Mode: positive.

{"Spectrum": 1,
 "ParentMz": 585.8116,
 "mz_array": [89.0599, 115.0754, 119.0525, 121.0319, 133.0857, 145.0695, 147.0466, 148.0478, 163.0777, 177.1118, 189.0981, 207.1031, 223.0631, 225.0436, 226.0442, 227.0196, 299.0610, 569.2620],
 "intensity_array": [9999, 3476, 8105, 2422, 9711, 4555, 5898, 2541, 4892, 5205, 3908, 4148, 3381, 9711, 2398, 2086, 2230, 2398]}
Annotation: Fragments with one fitting formula: 89.0599 C4H9O2+. No formula scored well. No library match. Retention 6.4 min.

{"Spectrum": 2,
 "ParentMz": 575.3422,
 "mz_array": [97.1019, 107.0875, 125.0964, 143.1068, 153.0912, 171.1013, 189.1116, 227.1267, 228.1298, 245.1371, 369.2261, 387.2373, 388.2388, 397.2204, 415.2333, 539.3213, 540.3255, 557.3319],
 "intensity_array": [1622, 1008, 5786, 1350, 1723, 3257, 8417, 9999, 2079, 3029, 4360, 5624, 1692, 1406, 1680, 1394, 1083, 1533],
 "label": ["C7H13+", "", "C8H13O+", "C8H15O2+", "C9H13O2+", "C9H15O3+", "C9H17O4+", "C12H19O4+", "", "C12H21O5+", "C20H33O6+", "C20H35O7+", "", "C21H33O7+", "C21H35O8+", "C29H47O9+ (2 H2O lost)", "", "C29H49O10+ (H2O lost)"]}
Annotation: Best ion formula, uncertain: C29H51O11+. Retention 5.1 min.

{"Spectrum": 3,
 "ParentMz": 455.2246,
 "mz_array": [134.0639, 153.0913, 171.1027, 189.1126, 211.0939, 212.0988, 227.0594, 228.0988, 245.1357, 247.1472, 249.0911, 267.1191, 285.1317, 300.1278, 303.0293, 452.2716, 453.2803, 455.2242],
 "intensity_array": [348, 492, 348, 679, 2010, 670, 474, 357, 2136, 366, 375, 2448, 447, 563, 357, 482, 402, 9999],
 "label": ["", "C9H13O2+", "C9H15O3+", "C9H17O4+", "C9H16NaO4+", "", "", "C11H16O5+•", "C10H22NaO5+", "", "C17H13O2+", "C12H20NaO5+", "", "", "", "", "", "precursor"]}
Annotation: Best ion formula, uncertain: C21H36NaO9+. Retention 4.3 min.

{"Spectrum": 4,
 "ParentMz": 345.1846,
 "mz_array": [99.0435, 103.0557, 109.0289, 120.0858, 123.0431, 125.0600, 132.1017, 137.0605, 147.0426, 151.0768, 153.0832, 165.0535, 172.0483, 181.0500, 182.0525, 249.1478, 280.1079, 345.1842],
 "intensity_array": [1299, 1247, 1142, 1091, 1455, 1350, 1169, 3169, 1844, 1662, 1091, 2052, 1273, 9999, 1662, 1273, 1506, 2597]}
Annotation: Fragments with one fitting formula: 109.0289 C6H5O2+. No formula scored well. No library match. Retention 2.8 min.

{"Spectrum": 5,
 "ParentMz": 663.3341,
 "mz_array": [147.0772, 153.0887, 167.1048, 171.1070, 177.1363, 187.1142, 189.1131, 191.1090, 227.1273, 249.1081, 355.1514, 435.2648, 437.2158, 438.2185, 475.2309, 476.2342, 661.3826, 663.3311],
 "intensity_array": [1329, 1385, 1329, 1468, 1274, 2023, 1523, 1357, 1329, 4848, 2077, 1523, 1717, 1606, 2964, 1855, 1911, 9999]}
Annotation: Best ion formula, uncertain: C33H52NaO12+. Another ion of the same compound would help confirm this. Retention 5.6 min.

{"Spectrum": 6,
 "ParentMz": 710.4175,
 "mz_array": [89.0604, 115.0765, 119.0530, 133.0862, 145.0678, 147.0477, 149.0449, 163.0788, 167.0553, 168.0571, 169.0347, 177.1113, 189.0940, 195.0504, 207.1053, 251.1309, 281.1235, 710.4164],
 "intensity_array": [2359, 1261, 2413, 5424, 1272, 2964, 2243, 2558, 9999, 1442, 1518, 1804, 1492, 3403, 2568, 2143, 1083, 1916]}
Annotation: Fragments with one fitting formula: 89.0604 C4H9O2+. No formula scored well. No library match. Retention 4.6 min.

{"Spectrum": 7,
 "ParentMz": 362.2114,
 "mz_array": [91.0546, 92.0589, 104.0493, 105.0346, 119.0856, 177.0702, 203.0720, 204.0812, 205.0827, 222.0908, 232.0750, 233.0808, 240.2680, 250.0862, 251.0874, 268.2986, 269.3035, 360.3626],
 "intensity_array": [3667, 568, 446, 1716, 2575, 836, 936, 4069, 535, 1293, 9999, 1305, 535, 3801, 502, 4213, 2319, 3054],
 "label": ["C7H7+", "", "C7H6N+", "", "C9H11+", "C14H9+", "", "C15H10N+ from *C(C#N)=C(c1ccccc1)c1ccccc1", "", "C15H12NO+", "C16H10NO+ from *C(=O)C(C#N)=C(c1ccccc1)c1ccccc1", "", "", "C16H12NO2+ from *OC(=O)C(C#N)=C(c1ccccc1)c1ccccc1", "", "", "", ""]}
Annotation: Likely Octocrylene, CCCCC(CC)COC(=O)C(C#N)=C(c1ccccc1)c1ccccc1 (C24H27NO2, [M+H]+). Retention 7.2 min.
Ranked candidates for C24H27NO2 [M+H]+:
- Octocrylene, CCCCC(CC)COC(=O)C(C#N)=C(c1ccccc1)c1ccccc1 (89%)
- not listed (11%)

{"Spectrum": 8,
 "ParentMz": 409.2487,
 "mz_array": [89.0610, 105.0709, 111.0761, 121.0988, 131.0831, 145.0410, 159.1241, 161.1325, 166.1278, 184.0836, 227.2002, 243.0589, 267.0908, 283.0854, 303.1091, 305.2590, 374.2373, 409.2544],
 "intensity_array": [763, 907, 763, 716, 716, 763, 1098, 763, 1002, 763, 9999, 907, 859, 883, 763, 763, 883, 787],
 "label": ["", "C8H9+", "", "", "", "", "", "C12H17+", "", "", "C14H27O2+", "", "", "", "", "", "", ""]}
Annotation: Best ion formula, uncertain: C25H33N2O3+. Retention 6.2 min.

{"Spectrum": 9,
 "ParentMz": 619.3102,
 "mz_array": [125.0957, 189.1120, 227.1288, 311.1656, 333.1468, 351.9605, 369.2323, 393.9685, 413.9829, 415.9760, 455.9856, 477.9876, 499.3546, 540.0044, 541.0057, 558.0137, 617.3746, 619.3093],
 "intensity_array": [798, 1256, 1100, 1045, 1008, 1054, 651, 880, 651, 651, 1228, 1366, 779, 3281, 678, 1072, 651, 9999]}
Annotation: No formula scored well. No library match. Retention 5.9 min.

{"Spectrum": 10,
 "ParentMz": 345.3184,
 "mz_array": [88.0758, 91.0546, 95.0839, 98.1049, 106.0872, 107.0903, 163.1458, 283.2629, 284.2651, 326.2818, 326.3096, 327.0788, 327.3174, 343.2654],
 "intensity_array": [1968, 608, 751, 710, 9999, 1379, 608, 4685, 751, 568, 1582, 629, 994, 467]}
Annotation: Fragments with one fitting formula: 106.0872 C4H12NO2+, 91.0546 C7H7+, 88.0758 C4H10NO+. No formula scored well. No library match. Retention 6.6 min.

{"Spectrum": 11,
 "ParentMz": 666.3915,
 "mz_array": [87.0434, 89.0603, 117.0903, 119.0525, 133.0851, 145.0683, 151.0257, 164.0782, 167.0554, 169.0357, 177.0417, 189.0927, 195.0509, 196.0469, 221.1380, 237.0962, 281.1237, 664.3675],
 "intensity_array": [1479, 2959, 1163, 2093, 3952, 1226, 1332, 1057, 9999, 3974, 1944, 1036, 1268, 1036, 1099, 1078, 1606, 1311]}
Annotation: Fragments with one fitting formula: 89.0603 C4H9O2+, 87.0434 C4H7O2+. No formula scored well. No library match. Retention 4.6 min.

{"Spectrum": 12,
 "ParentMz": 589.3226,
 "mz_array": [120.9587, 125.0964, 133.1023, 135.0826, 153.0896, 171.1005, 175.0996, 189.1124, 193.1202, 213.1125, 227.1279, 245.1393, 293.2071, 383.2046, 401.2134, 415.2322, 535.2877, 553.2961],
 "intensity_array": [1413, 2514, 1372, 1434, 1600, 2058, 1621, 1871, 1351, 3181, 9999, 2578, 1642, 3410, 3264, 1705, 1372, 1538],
 "label": ["", "C8H13O+", "", "", "", "", "", "C9H17O4+", "", "C11H17O4+", "C12H19O4+", "C12H21O5+", "", "C20H31O7+", "", "C21H35O8+", "C29H43O9+ (3 H2O lost)", ""]}
Annotation: Best ion formula, uncertain: C29H49O12+. Retention 5.1 min.

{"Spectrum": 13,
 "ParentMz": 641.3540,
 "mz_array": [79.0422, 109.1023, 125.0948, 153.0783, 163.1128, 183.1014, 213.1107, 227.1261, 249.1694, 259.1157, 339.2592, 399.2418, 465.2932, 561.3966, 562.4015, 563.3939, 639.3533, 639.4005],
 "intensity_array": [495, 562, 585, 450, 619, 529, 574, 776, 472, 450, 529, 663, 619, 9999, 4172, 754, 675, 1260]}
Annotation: Mass differences fit SO3 to 561.3966. Fragments with one fitting formula: 163.1128 C11H15O+. No formula scored well. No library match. Retention 5.9 min.

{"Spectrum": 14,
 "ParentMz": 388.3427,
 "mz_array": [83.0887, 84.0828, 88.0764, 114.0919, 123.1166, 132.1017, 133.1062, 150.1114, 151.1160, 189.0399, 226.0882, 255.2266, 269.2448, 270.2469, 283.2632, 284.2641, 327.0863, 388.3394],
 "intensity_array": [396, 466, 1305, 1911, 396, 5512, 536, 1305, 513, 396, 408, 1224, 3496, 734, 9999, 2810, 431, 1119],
 "label": ["", "", "C4H10NO+", "C6H12NO+", "", "C6H14NO2+", "", "", "", "", "", "", "", "", "C18H35O2+", "", "", "precursor"]}
Annotation: Ion C22H46NO4+, likely [M+H]+ of C22H45NO4; structure open. A better scan would help confirm this. Retention 6.1 min.
Ranked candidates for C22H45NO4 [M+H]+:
- 2-[bis(2-hydroxyethyl)amino]ethyl hexadecanoate, CCCCCCCCCCCCCCCC(=O)OCCN(CCO)CCO (39%)
- not listed (61%)

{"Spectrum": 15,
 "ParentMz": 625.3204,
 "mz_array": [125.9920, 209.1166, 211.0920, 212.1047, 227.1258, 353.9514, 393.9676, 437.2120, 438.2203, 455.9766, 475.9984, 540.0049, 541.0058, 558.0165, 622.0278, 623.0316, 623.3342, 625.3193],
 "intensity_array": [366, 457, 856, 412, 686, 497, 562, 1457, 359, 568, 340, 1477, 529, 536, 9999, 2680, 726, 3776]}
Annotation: The ion is C30H50NaO12+. Some main peaks are unassigned, so the spectrum may be mixed. Retention 5.4 min.

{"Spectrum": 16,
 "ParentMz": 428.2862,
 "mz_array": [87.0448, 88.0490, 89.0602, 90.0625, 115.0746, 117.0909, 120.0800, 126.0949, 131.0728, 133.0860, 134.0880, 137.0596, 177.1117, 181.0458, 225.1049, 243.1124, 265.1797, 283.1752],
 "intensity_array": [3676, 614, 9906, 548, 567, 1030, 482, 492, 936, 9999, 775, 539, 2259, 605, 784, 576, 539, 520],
 "label": ["C4H7O2+", "", "C4H9O2+", "", "C6H11O2+", "C6H13O2+", "", "", "", "", "", "C8H9O2+", "", "", "", "", "C16H25O3+", "C12H27O7+"]}
Annotation: Ion C19H42NO9+, likely [M+NH4]+ of C19H38O9; structure open. Retention 3.5 min.
Ranked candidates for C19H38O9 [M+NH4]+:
- C=CCOCCOCCOCCOCCOCCOCCOCCOCCO (33%)
- CC(C)(C)OC(=O)CCOCCOCCOCCOCCOCCOCCO (14%)
- C=C(C)OCCOCCOCCOCCOCCOCCOCCOCCO (8%)
- OCCOCCOCCOCCOCCOCCOCCOC1CCCCO1 (4%)
- COC(=O)CCOCCOCCOCCOCCOCCOCCOC(C)C (3%)
- not listed (38%)

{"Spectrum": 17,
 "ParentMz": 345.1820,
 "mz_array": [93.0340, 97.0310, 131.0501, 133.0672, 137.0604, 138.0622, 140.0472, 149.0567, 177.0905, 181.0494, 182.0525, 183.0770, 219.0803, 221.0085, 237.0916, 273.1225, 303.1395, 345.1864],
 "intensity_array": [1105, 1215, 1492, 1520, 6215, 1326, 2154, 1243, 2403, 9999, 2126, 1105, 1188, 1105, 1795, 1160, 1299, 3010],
 "label": ["C6H5O+", "", "C9H7O+", "", "C8H9O2+", "", "C7H8O3+•", "C4H9N2O4+", "C11H13O2+", "C9H9O4+", "", "C8H11N2O3+", "C16H11O+", "", "C16H13O2+", "C15H17N2O3+ (C4H8O lost)", "", ""]}
Annotation: Ion C19H25N2O4+, likely [M+H]+ of C19H24N2O4; structure open. A better scan would help confirm this. Retention 2.9 min.

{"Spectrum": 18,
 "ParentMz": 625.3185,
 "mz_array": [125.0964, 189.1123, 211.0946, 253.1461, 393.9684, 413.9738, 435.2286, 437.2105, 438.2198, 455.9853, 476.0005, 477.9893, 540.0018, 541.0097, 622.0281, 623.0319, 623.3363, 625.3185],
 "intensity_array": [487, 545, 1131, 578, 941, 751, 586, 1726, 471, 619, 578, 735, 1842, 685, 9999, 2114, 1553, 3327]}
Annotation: Best ion formula, uncertain: C30H50NaO12+. Another ion of the same compound would help confirm this. Some main peaks are unassigned, so the spectrum may be mixed. Retention 5.4 min.

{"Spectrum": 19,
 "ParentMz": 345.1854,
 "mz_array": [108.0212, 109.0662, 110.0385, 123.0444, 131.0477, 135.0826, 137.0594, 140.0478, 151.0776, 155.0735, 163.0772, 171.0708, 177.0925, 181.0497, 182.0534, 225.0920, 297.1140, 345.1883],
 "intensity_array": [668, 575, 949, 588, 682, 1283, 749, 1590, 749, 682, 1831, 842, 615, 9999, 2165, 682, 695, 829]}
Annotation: Fragments with one fitting formula: 123.0444 C7H7O2+. No formula scored well. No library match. Retention 2.9 min.

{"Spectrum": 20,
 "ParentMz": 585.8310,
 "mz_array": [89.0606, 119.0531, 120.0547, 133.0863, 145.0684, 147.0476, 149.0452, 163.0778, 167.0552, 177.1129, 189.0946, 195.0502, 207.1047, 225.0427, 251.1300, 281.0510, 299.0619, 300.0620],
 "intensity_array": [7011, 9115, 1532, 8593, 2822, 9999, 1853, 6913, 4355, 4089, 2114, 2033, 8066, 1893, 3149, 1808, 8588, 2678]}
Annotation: Fragments with one fitting formula: 89.0606 C4H9O2+. No formula scored well. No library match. Retention 7.0 min.

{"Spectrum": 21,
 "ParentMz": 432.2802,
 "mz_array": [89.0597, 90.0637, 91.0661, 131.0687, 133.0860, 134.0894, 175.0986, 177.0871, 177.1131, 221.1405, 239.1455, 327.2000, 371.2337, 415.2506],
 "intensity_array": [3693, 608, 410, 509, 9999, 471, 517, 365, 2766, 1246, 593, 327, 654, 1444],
 "label": ["C4H9O2+ from *CCOCCO", "", "", "", "", "", "", "", "", "C13H19NO2+•", "", "", "", ""]}
Annotation: Likely Nonaethylene glycol, OCCOCCOCCOCCOCCOCCOCCOCCOCCO (C18H38O10, [M+NH4]+). Class: Organooxygen compounds. Retention 2.6 min.
Ranked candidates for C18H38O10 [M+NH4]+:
- Nonaethylene glycol, OCCOCCOCCOCCOCCOCCOCCOCCOCCO (84%)
- not listed (16%)

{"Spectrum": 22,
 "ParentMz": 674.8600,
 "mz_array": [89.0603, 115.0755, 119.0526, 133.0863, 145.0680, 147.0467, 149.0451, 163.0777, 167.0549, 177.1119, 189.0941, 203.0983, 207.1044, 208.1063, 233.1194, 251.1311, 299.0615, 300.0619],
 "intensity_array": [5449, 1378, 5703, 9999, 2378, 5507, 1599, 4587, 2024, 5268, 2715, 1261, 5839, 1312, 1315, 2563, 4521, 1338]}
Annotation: Fragments with one fitting formula: 89.0603 C4H9O2+. No formula scored well. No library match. Retention 7.0 min.

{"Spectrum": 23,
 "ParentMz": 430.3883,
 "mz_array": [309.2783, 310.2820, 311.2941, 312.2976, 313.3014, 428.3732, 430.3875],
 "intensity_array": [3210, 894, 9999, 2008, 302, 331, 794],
 "label": ["", "", "C20H39O2+", "", "", "", "precursor"]}
Annotation: [M]+ of C25H52NO4; a weak lead is bis(2-hydroxyethyl)-methyl-(2-octadecanoyloxyethyl)azanium, CCCCCCCCCCCCCCCCCC(=O)OCC[N+](C)(CCO)CCO or something close to it. A better scan would help confirm this. Retention 6.7 min.
Ranked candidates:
- bis(2-hydroxyethyl)-methyl-(2-octadecanoyloxyethyl)azanium, CCCCCCCCCCCCCCCCCC(=O)OCC[N+](C)(CCO)CCO as [M]+ (54%)
- 2-(2-prop-2-enoxyethoxy)ethyl octadecanoate, C=CCOCCOCCOC(=O)CCCCCCCCCCCCCCCCC as [M+NH4]+ (3%)
- 2-[2-[2-(methylamino)ethoxy]ethoxy]ethyl octadecanoate, CCCCCCCCCCCCCCCCCC(=O)OCCOCCOCCNC as [M+H]+ (3%)
- not listed (40%)

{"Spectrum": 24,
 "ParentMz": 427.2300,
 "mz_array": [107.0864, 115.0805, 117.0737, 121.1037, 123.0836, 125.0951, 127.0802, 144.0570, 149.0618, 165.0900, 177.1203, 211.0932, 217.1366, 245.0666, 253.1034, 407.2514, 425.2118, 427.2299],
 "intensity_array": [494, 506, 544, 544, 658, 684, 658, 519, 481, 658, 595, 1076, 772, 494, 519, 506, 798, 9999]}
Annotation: The ion is C20H36NaO8+. Another ion of the same compound would help confirm this. Retention 4.2 min.

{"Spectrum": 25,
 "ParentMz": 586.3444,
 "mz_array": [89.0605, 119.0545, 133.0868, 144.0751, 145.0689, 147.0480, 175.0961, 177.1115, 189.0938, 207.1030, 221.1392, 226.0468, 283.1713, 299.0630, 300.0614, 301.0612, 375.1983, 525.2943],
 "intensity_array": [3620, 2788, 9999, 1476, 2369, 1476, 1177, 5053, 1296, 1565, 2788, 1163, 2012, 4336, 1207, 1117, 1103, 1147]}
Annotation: Fragments with one fitting formula: 89.0605 C4H9O2+. No formula scored well. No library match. Retention 6.8 min.

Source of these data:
Organism: Homo sapiens
MS platform: maXis
Extract: methanol 100%
Clinical group: transplant recipients, chronic illness
Time: clinic visit
Material: hand skin swab
Treatment: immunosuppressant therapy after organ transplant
Side: Right
Method: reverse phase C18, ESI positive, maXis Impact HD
Data set: ImmunosuppressantStudy Skin mzXML PUBLIC
